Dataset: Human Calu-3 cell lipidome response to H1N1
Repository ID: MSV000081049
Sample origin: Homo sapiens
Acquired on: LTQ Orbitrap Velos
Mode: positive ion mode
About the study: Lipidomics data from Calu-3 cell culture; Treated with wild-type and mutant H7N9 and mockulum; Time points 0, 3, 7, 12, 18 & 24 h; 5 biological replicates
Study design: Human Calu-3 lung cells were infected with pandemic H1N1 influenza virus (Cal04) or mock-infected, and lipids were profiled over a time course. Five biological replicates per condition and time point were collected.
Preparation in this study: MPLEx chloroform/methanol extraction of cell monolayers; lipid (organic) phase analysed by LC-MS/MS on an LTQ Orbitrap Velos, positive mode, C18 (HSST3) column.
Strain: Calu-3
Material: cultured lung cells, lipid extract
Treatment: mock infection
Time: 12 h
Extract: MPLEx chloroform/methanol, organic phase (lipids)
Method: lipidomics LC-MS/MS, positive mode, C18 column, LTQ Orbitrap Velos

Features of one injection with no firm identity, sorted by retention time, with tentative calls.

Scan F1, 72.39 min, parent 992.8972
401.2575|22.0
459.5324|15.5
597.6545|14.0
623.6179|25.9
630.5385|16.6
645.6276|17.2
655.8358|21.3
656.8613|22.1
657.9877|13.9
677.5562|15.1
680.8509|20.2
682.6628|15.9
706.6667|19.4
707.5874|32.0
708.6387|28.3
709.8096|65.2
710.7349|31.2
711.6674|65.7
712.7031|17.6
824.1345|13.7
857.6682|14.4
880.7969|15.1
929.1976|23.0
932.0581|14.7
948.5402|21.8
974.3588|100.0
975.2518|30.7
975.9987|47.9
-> Best ion formula, uncertain: C65H118NO5+. A better scan would help confirm this.

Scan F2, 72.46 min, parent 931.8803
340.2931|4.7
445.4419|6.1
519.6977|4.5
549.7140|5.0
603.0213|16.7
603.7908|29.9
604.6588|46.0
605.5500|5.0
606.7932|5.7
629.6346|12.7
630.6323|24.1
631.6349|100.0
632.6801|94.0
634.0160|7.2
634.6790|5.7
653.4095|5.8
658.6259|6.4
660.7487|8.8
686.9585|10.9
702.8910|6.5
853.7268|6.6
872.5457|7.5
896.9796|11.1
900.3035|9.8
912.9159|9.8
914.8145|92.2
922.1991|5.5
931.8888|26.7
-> Best ion formula, uncertain: C59H115N2O5+. Another ion of the same compound would help confirm this.

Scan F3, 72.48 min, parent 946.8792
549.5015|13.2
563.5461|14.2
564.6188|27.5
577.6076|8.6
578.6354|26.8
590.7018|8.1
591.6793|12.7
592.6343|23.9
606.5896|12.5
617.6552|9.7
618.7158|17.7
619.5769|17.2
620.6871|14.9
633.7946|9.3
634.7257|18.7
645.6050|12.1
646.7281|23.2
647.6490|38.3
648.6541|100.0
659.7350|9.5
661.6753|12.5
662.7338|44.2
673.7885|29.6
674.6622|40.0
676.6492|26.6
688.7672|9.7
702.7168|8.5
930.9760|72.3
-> Best ion formula, uncertain: C60H116NO6+.

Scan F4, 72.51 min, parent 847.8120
339.2825|2.1
537.6893|6.4
563.6951|25.1
565.7461|20.4
577.6532|8.8
579.5924|21.9
591.6454|100.0 C41H83O+
605.7323|3.0
619.6953|6.1
829.4318|2.1
-> Best ion formula, uncertain: C55H107O5+.

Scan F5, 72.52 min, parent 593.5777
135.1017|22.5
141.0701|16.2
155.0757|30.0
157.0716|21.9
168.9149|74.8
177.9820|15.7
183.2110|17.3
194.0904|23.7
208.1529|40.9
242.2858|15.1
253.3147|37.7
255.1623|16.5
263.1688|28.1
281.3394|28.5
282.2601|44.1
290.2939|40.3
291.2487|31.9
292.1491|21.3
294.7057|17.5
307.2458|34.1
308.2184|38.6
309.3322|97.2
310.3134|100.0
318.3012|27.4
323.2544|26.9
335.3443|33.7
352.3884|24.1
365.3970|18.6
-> Fragments with one fitting formula: 141.0701 C11H9+, 135.1017 C6H15O3+. No formula scored well. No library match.

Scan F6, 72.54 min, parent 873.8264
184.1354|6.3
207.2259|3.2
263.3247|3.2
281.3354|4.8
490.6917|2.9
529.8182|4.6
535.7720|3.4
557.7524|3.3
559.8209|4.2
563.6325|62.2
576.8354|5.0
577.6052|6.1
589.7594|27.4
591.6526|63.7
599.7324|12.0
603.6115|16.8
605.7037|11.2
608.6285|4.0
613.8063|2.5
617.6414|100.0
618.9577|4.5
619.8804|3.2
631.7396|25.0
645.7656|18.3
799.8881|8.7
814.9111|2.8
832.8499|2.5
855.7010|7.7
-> Best ion formula, uncertain: C57H109O5+.

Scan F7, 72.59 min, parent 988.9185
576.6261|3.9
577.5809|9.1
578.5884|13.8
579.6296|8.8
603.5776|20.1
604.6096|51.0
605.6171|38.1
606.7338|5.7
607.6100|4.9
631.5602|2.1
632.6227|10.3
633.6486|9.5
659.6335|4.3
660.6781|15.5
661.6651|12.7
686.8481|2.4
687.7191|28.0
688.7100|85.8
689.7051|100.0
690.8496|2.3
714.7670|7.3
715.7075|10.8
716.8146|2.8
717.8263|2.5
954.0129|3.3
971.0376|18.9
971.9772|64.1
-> Ion formula C63H120NO6+; adduct and structure open. The selected precursor is its M+2 isotope peak.

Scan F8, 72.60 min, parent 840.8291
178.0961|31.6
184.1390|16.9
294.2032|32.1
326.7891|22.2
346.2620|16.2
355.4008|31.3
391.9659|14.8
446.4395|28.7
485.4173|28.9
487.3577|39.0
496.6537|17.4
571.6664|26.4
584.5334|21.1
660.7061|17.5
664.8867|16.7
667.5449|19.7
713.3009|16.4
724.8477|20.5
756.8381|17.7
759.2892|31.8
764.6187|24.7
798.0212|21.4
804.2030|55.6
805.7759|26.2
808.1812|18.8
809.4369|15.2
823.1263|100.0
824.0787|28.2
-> Best ion formula, uncertain: C53H108NO5+. The selected precursor is its M+2 isotope peak.

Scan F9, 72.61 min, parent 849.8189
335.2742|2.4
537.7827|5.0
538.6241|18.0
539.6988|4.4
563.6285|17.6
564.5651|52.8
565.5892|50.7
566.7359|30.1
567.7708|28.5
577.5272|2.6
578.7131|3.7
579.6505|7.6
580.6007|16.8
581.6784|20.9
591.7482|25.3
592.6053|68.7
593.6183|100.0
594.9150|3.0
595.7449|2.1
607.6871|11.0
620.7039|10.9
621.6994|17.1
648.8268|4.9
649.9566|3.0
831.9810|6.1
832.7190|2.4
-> Best ion formula, uncertain: C55H107O5+. The selected precursor is its M+2 isotope peak.

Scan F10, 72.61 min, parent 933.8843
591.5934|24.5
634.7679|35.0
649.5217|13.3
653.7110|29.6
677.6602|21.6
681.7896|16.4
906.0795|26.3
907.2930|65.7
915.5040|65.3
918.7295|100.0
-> Best ion formula, uncertain: C60H117O6+.

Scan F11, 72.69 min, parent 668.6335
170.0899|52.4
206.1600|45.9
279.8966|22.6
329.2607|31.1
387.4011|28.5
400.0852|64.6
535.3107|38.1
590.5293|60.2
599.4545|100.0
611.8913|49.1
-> Best ion formula, uncertain: C45H82NO2+. A better scan would help confirm this.

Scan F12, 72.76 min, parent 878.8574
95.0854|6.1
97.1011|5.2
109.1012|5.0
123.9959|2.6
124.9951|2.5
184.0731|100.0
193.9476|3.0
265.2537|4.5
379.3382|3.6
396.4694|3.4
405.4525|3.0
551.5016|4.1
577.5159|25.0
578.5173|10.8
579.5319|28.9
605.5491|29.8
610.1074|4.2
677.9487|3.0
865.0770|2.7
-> Fragments with one fitting formula: 97.1011 C7H13+, 95.0854 C7H11+. No formula scored well. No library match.

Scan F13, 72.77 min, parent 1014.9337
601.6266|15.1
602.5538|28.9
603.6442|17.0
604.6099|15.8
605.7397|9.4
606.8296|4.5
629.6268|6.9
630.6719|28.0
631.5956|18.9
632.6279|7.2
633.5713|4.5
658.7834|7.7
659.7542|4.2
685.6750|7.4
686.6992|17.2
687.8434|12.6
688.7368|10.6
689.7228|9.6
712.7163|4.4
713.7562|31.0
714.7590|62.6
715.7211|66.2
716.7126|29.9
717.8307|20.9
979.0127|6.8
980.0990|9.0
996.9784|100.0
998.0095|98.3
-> Ion formula C65H122NO6+; adduct and structure open. The selected precursor is its M+2 isotope peak.

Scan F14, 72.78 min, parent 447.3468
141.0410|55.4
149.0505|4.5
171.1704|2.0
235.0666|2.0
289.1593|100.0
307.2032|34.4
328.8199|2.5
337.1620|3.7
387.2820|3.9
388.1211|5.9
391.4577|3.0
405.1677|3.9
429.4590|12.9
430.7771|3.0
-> Best ion formula, uncertain: C28H47O4+. A better scan would help confirm this. Much of the strong signal is not assigned to this ion.

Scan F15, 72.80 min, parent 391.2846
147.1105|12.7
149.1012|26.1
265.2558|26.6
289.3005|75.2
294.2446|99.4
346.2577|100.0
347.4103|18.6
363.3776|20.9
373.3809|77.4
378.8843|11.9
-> Ion formula C24H39O4+; adduct and structure open. A better scan would help confirm this.
